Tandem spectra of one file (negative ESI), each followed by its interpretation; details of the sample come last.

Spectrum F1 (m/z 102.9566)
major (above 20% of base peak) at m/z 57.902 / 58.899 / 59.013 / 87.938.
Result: Reads as inorganic or metal-containing ion. Confidence 0.65. Observed at 327 s. Energy setting: 35.

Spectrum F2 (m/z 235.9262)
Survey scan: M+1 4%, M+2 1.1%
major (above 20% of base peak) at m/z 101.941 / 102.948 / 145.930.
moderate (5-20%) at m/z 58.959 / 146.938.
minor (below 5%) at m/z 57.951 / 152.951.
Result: Reads as inorganic or metal-containing ion. Confidence 0.80. Observed at 327 s. Energy setting: 35.

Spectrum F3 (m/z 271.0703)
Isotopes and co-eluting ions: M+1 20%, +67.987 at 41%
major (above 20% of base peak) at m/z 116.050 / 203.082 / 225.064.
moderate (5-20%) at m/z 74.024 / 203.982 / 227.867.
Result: Best ion formula, uncertain: C12H12N2NaO4-. Another ion of the same compound would help confirm this. Confidence 0.81. Observed at 328 s. Energy setting: 35.
Peak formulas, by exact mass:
- 74.024 C2H4NO2-
- 116.050 C8H6N-
- 203.082 C11H11N2O2- loss of CHNaO2
- 225.064 C11H10N2NaO2- loss of CH2O2

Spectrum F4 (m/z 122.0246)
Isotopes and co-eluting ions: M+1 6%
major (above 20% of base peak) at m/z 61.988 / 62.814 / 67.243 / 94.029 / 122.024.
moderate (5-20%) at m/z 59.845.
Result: Best ion formula, uncertain: C6H4NO2-. Much of the strong signal is not assigned to this ion. Observed at 328 s. Energy setting: 35.

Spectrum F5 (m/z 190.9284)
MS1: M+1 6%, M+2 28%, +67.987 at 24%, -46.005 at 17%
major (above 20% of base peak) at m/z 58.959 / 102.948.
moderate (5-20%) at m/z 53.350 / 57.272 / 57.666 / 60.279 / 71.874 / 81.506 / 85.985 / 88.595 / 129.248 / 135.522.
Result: Reads as inorganic or metal-containing ion. A better scan would help confirm this. Confidence 0.78. Observed at 328 s. Energy setting: 35.

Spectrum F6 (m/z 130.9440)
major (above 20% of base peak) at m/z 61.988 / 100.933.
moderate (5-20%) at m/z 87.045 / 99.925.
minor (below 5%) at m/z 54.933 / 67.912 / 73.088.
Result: Reads as inorganic or metal-containing ion. Confidence 0.80. The spectrum may be mixed. Observed at 328 s. Energy setting: 35.

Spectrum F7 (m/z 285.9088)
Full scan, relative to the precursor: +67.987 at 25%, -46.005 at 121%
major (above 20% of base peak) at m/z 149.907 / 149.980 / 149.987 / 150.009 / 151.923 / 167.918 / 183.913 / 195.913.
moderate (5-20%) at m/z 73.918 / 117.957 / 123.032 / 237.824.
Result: Reads as inorganic or metal-containing ion. Confidence 0.80. Observed at 329 s. Energy setting: 35.

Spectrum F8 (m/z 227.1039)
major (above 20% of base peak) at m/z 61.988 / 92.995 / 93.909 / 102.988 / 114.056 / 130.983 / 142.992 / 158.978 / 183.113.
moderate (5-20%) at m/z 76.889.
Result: Unknown. The spectrum may be mixed. Observed at 330 s. Energy setting: 35.

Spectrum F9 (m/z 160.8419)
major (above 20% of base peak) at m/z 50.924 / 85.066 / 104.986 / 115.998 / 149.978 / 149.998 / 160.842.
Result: Reads as inorganic or metal-containing ion. A better scan would help confirm this. Confidence 0.78. Observed at 330 s. Energy setting: 35.

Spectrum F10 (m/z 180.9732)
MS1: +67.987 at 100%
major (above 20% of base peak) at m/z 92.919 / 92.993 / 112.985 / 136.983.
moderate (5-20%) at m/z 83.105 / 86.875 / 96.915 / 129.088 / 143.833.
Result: Likely Trifluoroacetic acid, O=C(O)C(F)(F)F (C2HF3O2, [M-H+HCOONa]-). Another ion of the same compound would help confirm this. Confidence 0.72. Observed at 331 s. Energy setting: 35.
Peak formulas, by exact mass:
- 112.985 C2F3O2- loss of CHNaO2
- 136.983 C2HF3NaO2- loss of CO2

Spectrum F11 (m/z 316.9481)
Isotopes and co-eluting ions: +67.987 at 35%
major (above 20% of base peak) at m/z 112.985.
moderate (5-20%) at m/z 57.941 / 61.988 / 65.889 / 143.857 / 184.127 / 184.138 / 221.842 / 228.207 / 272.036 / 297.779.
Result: Reads as inorganic or metal-containing ion. Confidence 0.80. Observed at 332 s. Energy setting: 35.

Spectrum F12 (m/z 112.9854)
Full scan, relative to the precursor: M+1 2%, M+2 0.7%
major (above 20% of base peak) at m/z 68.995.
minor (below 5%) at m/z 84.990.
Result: Likely Trifluoroacetic acid, O=C(O)C(F)(F)F (C2HF3O2, [M-H]-). Likely class: Carboxylic acids and derivatives. Confidence 0.81. Observed at 333 s. Energy setting: 35.
Ranked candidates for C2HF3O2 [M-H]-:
- Trifluoroacetic acid, O=C(O)C(F)(F)F 81%
- not listed 19%
Peak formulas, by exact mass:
- 68.995 CF3- loss of CO2
- 84.990 CF3O- loss of CO

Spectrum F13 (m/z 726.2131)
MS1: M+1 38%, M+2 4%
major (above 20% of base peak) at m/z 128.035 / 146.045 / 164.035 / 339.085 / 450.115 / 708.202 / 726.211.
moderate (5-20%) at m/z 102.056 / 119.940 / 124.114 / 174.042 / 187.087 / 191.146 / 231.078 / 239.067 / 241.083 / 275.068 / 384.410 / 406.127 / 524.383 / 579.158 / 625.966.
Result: [M-H]- of C30H33N9O13; best candidate, uncertain: Nc1nc2ncc(CN(C=O)c3ccc(C(=O)NC(CCC(=O)NC(CCC(=O)NC(CCC(=O)O)C(=O)O)C(=O)O)C(=O)O)cc3)nc2c(=O)[nH]1. Likely class: Carboxylic acids and derivatives. Confidence 0.53. Observed at 333 s. Energy setting: 35.
Ranked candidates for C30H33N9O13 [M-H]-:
- Nc1nc2ncc(CN(C=O)c3ccc(C(=O)NC(CCC(=O)NC(CCC(=O)NC(CCC(=O)O)C(=O)O)C(=O)O)C(=O)O)cc3)nc2c(=O)[nH]1 53%
- not listed 47%
Peak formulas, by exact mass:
- 102.056 C4H8NO2-
- 124.114 C8H14N-
- 128.035 C5H6NO3-
- 146.045 C5H8NO4-
- 164.035 C8H6NO3-
- 174.042 C7H4N5O-
- 187.087 C11H11N2O-
- 231.078 C12H11N2O3-
- 339.085 C15H11N6O4-
- 708.202 C30H30N9O12- loss of H2O
- 726.211 C30H32N9O13- precursor

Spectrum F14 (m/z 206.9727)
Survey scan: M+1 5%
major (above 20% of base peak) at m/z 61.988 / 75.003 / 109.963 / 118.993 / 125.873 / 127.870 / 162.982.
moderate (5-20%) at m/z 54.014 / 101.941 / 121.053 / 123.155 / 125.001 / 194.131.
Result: Reads as inorganic or metal-containing ion. Confidence 0.80. Observed at 333 s. Energy setting: 35.

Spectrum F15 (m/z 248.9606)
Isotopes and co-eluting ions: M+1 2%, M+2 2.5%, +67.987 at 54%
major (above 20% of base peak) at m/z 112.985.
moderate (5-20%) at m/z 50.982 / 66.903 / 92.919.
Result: Reads as inorganic or metal-containing ion. Confidence 0.65. Observed at 335 s. Energy setting: 35.

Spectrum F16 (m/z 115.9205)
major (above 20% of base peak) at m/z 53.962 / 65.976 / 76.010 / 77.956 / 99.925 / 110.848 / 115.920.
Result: Reads as inorganic or metal-containing ion. Confidence 0.65. Observed at 335 s. Energy setting: 35.

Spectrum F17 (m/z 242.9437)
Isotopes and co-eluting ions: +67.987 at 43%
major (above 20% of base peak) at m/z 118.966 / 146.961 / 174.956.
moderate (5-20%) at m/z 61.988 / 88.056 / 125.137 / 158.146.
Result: Reads as inorganic or metal-containing ion. A better scan would help confirm this. Confidence 0.78. Observed at 335 s. Energy setting: 35.

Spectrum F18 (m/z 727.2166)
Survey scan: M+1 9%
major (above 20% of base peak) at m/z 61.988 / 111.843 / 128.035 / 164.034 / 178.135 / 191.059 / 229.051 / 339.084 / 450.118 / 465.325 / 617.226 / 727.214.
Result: Composition C30H32N9O13-; not identified further. The selected precursor is its M+1 isotope peak. Confidence 0.94. Observed at 335 s. Energy setting: 35.

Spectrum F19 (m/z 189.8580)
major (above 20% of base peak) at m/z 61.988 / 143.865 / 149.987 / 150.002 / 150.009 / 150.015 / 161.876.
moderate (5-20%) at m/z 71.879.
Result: Reads as inorganic or metal-containing ion. Confidence 0.80. Observed at 336 s. Energy setting: 35.

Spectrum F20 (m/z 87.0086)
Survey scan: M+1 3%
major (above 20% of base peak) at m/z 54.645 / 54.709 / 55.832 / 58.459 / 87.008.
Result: Composition C3H3O3-; not identified further. May be an in-source fragment. Much of the strong signal is not assigned to this ion. Observed at 337 s. Energy setting: 35.

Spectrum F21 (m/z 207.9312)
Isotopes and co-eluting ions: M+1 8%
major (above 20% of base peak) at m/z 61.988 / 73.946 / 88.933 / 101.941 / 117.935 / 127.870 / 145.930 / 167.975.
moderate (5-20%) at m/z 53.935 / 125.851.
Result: Reads as inorganic or metal-containing ion. Confidence 0.80. Observed at 337 s. Energy setting: 35.

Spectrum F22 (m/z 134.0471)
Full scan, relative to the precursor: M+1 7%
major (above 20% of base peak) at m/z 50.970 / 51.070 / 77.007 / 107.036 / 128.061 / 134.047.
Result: Best ion formula, uncertain: C5H4N5-. Observed at 338 s. Energy setting: 35.

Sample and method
Species: Vibrio cholerae
Instrument: Thermo Fusion Orbitrap
Method: rp neg
Material: bacterial cells
Strain: N16961 background
Sample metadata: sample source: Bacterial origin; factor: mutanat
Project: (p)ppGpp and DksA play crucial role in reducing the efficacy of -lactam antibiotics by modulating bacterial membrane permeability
